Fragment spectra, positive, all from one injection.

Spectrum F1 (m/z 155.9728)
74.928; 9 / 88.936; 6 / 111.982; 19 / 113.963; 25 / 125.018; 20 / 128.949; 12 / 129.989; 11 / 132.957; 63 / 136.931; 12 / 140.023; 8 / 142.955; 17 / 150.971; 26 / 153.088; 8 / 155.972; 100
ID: Likely inorganic or metal-containing ion. Confidence 0.80. It comes off at 4.6 min.

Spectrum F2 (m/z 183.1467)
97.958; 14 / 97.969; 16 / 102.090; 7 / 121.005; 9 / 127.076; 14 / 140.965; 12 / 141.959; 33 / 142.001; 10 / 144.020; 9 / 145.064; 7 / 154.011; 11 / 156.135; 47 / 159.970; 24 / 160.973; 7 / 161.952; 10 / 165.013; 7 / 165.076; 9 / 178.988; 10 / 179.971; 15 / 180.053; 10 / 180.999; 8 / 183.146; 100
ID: Mass differences fit HCN to 156.135. It comes off at 4.9 min.

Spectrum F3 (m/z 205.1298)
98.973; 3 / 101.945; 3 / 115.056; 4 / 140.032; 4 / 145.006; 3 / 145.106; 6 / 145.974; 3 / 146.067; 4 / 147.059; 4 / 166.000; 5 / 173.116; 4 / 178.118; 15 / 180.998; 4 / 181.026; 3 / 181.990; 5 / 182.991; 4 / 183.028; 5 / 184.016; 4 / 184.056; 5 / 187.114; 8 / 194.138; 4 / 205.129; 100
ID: Ion formula probably C10H18N2NaO+. Another ion of the same compound would help confirm this. It comes off at 4.9 min.

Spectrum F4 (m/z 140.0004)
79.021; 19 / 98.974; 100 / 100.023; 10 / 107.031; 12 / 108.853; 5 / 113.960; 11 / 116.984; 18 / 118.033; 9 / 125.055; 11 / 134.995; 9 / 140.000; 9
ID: Ion formula probably C2H6NO4S+. A better scan would help confirm this. Confidence 0.79. It comes off at 5.0 min.
Assigned peaks: 140.000 precursor; 98.974 H3O4S+ (C2H3N lost)

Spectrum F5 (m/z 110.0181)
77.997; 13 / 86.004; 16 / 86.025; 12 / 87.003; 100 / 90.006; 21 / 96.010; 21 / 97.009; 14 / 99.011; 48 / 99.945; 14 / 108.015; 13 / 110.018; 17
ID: Reads as magnesium adduct ion (MgC2H7O2Na+). Confidence 0.81. It comes off at 5.2 min.

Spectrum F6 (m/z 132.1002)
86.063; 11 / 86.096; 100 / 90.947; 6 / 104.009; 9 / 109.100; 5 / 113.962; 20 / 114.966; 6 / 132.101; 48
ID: Mass differences fit CH2O2 to 86.096. It comes off at 5.3 min.

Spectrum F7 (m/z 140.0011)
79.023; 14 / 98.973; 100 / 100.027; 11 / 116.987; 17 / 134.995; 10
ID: Ion formula probably C2H6NO4S+. The call may need more than this one scan. Confidence 0.81. It comes off at 5.5 min.
Assigned peaks: 98.973 H3O4S+ (C2H3N lost)

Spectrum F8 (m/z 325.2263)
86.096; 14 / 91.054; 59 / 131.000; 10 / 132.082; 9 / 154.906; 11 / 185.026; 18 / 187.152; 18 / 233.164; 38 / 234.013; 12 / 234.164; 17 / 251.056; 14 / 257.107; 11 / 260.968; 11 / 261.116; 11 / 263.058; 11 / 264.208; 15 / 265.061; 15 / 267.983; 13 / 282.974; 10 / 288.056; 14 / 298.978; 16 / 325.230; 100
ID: Mass differences fit C3H9NO2 to 234.164. It comes off at 5.5 min.

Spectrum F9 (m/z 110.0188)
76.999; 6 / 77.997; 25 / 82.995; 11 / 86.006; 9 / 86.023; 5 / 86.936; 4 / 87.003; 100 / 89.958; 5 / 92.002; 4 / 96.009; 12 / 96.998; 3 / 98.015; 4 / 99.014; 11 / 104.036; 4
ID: Reads as magnesium adduct ion (MgC2H7O2Na+). Confidence 0.81. It comes off at 5.8 min.

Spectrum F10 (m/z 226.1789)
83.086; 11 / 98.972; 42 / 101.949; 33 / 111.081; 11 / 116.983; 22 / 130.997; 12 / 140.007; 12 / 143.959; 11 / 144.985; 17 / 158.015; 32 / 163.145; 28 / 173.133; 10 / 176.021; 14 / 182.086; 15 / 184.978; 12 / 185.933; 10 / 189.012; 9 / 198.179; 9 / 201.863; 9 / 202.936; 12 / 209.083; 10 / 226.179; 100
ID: No annotation. It comes off at 6.0 min.

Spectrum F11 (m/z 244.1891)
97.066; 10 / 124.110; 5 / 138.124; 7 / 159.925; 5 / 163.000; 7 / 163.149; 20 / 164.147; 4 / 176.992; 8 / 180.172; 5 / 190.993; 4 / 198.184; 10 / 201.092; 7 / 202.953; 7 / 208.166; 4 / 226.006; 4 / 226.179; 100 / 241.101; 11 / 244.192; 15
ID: Likely formula C13H25NO3 ([M+H]+, ion C13H26NO3+). A better scan would help confirm this. Confidence 0.91. It comes off at 6.0 min.
Assigned peaks: 244.192 precursor; 226.179 C13H24NO2+ (H2O lost); 198.184 C12H24NO+ (CH2O2 lost)

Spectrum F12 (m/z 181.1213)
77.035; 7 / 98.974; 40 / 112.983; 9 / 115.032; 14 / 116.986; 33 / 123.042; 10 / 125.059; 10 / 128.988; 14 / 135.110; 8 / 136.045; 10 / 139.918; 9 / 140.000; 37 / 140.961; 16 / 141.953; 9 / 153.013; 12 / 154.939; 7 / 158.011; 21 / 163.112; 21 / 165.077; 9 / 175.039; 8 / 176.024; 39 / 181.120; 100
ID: Ion formula C11H17O2+; adduct and structure open. A better scan would help confirm this. Much of the strong signal is not assigned to this ion. It comes off at 6.1 min.

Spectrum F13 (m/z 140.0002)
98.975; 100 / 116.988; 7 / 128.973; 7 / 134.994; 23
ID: Ion formula probably C2H6NO4S+. The call may need more than this one scan. Confidence 0.69. It comes off at 6.1 min.
Assigned peaks: 98.975 H3O4S+ (C2H3N lost)

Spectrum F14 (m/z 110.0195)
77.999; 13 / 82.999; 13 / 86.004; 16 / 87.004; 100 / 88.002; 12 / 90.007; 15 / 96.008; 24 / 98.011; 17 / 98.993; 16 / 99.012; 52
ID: Reads as magnesium adduct ion (MgC2H7O2Na+). Confidence 0.81. It comes off at 6.3 min.

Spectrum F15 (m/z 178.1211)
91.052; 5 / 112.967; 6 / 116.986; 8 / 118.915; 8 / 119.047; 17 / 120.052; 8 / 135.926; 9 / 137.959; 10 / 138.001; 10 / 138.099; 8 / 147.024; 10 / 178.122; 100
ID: Ion formula probably C11H16NO+. A better scan would help confirm this. It comes off at 6.8 min.

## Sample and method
Organism or sample type: Mus musculus
Mass spectrometer: Bruker impact HD (Q-TOF)
Study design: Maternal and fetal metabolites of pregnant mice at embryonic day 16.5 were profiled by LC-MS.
Time: embryonic day 16.5
Study: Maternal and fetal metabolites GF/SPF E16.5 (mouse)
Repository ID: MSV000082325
